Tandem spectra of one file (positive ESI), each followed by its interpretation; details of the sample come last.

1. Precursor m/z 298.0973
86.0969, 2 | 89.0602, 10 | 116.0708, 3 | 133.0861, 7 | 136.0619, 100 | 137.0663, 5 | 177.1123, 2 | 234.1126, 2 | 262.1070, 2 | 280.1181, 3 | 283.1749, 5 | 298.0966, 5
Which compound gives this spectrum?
[M+H]+ of C11H15N5O3S, probably 5'-methylthioadenosine, CSCC1OC(n2cnc3c(N)ncnc32)C(O)C1O. Confidence 0.78. RT 55 s.
Peak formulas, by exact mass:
  m/z 298.0966 C11H16N5O3S+ precursor
  m/z 136.0619 C5H6N5+ protonated adenine
Possible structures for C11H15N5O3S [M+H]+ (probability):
  5'-methylthioadenosine, CSCC1OC(n2cnc3c(N)ncnc32)C(O)C1O: 78%
  something else: 22%

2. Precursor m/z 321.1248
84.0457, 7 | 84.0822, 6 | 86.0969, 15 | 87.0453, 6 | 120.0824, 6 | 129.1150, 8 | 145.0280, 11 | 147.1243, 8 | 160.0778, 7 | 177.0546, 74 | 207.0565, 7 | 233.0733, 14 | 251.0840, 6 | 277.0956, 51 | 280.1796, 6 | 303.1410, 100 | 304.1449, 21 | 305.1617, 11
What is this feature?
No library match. Formula: undetermined. Fragments with one fitting formula: 147.1243 C5H15N4O+, 86.0969 C5H12N+. RT 63 s.

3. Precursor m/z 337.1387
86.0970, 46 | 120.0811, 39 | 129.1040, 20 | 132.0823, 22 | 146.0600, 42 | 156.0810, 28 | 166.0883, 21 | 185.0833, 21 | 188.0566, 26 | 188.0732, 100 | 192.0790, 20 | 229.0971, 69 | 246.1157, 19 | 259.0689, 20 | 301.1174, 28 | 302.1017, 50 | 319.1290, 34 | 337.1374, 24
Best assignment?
Likely formula C16H20N2O6 ([M+H]+, ion C16H21N2O6+). Confidence 0.77. RT 63 s.
Peak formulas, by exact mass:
  m/z 337.1374 C16H21N2O6+ precursor
  m/z 319.1290 C16H19N2O5+ (loss of H2O)
  m/z 302.1017 C16H16NO5+ (loss of H2O + NH3)
  m/z 301.1174 C16H17N2O4+ (loss of 2 H2O)
  m/z 229.0971 C13H13N2O2+
  m/z 192.0790 C11H12O3+•
  m/z 188.0566 C7H10NO5+
  m/z 185.0833 C12H11NO+•
  m/z 156.0810 C11H10N+
  m/z 146.0600 C9H8NO+
  m/z 120.0811 C8H10N+
  m/z 86.0970 C5H12N+
Possible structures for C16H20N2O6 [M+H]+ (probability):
  NC(Cc1cn(C2OC(CO)C(O)C2O)c2ccccc12)C(=O)O (in silico): 11%
  something else: 89%

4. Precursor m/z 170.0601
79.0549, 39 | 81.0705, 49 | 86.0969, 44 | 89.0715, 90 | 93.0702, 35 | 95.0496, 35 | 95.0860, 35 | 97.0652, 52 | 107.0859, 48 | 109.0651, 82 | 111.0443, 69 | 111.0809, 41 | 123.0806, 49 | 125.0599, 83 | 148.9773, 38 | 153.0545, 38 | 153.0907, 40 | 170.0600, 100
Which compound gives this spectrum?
Ion formula C11H8NO+; adduct and structure open. Another ion of the same compound would help confirm this. Much of the strong signal is not assigned to this ion. RT 64 s.

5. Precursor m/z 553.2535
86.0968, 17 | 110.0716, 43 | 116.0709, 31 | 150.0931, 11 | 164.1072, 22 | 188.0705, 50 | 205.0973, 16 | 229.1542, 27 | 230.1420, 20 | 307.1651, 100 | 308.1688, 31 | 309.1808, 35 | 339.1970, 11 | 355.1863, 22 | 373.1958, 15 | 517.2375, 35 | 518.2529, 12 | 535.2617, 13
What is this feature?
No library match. Formula: undetermined. Fragments with one fitting formula: 116.0709 C5H10NO2+, 86.0968 C5H12N+. Often a marker: 86.0968 (leucine or isoleucine immonium); isomers are possible. RT 67 s.

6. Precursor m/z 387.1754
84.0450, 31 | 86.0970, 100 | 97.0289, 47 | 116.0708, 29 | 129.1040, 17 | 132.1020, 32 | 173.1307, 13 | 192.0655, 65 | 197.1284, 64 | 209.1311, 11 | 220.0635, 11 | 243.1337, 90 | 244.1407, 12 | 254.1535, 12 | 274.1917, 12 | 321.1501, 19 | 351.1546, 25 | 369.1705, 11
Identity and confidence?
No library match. Formula: undetermined. Neutral losses: 2 H2O to 351.1546. Fragments with one fitting formula: 116.0708 C5H10NO2+, 97.0289 C5H5O2+, 86.0970 C5H12N+, 84.0450 C4H6NO+. Often a marker: 86.0970 (leucine or isoleucine immonium), 84.0450 (glutamate or glutamine fragment); isomers are possible. RT 80 s.

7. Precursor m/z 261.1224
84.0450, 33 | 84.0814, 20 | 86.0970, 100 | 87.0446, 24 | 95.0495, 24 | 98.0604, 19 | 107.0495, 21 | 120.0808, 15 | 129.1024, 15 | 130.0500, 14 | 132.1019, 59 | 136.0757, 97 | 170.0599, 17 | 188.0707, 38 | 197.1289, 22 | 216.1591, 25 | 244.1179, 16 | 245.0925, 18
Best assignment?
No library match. Ranked ion formulas (unconfirmed): C14H17N2O3+ (score 0.29, explains 91%). Neutral losses: C3H9NO2 to 170.0599. Fragments with one fitting formula: 130.0500 C5H8NO3+, 129.1024 C6H13N2O+, 120.0808 C8H10N+, 107.0495 C7H7O+, 98.0604 C5H8NO+, 95.0495 C6H7O+, 87.0446 C4H7O2+, 86.0970 C5H12N+, 84.0814 C5H10N+, 84.0450 C4H6NO+. Often a marker: 86.0970 (leucine or isoleucine immonium), 84.0814 (lysine or pipecolate immonium), 84.0450 (glutamate or glutamine fragment); isomers are possible. RT 81 s.

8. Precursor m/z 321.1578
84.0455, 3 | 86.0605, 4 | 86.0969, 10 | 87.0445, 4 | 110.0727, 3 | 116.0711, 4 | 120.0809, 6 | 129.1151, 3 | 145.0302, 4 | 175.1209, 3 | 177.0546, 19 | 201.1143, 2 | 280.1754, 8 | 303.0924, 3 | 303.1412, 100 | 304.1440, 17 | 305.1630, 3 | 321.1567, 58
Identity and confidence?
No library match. Formula: undetermined. Fragments with one fitting formula: 120.0809 C8H10N+, 86.0969 C5H12N+. RT 87 s.

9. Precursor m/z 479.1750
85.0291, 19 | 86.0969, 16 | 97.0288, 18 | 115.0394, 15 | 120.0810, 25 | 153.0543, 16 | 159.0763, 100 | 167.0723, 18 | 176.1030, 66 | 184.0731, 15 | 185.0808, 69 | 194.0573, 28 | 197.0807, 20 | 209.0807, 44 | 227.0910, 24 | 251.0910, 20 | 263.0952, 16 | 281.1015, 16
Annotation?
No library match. Formula: undetermined. Fragments with one fitting formula: 159.0763 C6H11N2O3+, 120.0810 C8H10N+, 115.0394 C5H7O3+, 97.0288 C5H5O2+, 86.0969 C5H12N+, 85.0291 C4H5O2+. Often a marker: 120.0810 (phenylalanine immonium); isomers are possible. RT 87 s.

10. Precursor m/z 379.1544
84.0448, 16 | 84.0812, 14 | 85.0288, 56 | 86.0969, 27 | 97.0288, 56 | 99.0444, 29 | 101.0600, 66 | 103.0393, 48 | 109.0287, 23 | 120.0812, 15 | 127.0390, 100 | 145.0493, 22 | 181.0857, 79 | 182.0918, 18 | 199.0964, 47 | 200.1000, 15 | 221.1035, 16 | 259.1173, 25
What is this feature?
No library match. Formula: undetermined. Fragments with one fitting formula: 120.0812 C8H10N+, 109.0287 C6H5O2+, 103.0393 C4H7O3+, 101.0600 C5H9O2+, 99.0444 C5H7O2+, 97.0288 C5H5O2+, 86.0969 C5H12N+, 85.0288 C4H5O2+, 84.0812 C5H10N+, 84.0448 C4H6NO+. Often a marker: 86.0969 (leucine or isoleucine immonium), 84.0448 (glutamate or glutamine fragment); isomers are possible. RT 88 s.

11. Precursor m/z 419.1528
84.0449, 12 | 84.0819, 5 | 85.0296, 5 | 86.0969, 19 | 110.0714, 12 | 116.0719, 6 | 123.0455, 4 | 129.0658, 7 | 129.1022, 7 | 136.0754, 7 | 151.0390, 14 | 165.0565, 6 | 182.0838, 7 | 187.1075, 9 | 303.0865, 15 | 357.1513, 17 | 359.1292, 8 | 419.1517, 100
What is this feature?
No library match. Formula: undetermined. Fragments with one fitting formula: 129.0658 C5H9N2O2+, 86.0969 C5H12N+, 84.0449 C4H6NO+. Often a marker: 86.0969 (leucine or isoleucine immonium), 84.0449 (glutamate or glutamine fragment); isomers are possible. RT 89 s.

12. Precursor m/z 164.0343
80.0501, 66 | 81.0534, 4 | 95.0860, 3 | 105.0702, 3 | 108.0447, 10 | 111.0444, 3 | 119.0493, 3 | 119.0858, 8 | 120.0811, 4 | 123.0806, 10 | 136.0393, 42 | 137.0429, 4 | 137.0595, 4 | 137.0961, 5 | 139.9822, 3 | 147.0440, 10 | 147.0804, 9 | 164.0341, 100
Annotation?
Ion formula C8H6NO3+; adduct and structure open. A better scan would help confirm this. Confidence 0.95. RT 105 s.
Peak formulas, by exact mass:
  m/z 164.0341 C8H6NO3+ precursor
  m/z 136.0393 C7H6NO2+ (loss of CO)
  m/z 108.0447 C6H6NO+ (loss of C2O2)
  m/z 80.0501 C5H6N+ (loss of C3O3)

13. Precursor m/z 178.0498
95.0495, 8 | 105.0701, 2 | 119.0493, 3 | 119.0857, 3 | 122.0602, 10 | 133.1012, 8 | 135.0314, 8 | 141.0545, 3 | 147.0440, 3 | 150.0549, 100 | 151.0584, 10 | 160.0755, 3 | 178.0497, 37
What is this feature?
Likely formula C9H7NO3 ([M+H]+, ion C9H8NO3+). Confidence 0.80. RT 120 s.
Peak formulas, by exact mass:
  m/z 178.0497 C9H8NO3+ precursor
  m/z 150.0549 C8H8NO2+ (loss of CO)
  m/z 122.0602 C7H8NO+ (loss of C2O2)
  m/z 95.0495 C6H7O+ (loss of C3HNO2)
Possible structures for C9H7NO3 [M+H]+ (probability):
  5-Methoxyisatin, COc1ccc2c(c1)C(=O)C(=O)N2: 18%
  something else: 82%

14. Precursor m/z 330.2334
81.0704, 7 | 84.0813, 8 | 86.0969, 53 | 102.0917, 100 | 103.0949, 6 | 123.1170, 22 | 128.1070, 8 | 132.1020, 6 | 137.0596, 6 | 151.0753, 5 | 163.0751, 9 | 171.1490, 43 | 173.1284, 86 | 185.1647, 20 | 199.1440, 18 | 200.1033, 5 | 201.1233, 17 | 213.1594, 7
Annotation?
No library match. Formula: undetermined. Fragments with one fitting formula: 123.1170 C9H15+, 102.0917 C5H12NO+, 86.0969 C5H12N+, 84.0813 C5H10N+, 81.0704 C6H9+. Often a marker: 86.0969 (leucine or isoleucine immonium); isomers are possible. RT 127 s.

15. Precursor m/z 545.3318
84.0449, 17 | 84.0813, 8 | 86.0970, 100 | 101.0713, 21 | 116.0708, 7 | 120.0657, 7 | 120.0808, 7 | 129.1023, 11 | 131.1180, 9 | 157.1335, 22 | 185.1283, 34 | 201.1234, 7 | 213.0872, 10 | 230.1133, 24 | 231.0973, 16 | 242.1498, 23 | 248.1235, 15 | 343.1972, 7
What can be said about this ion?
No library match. Formula: undetermined. Fragments with one fitting formula: 120.0808 C8H10N+, 120.0657 C4H10NO3+, 116.0708 C5H10NO2+, 101.0713 C4H9N2O+, 86.0970 C5H12N+, 84.0813 C5H10N+, 84.0449 C4H6NO+. Often a marker: 86.0970 (leucine or isoleucine immonium), 84.0449 (glutamate or glutamine fragment); isomers are possible. RT 127 s.

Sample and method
Source given for the study: environmental samples
Instrument: Q-Exactive
Preparation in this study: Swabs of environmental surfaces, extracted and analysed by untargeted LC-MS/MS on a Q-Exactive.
Setting: human habitat
Material: environmental swab
Data set: MS Human Habitat Group 2
Keywords: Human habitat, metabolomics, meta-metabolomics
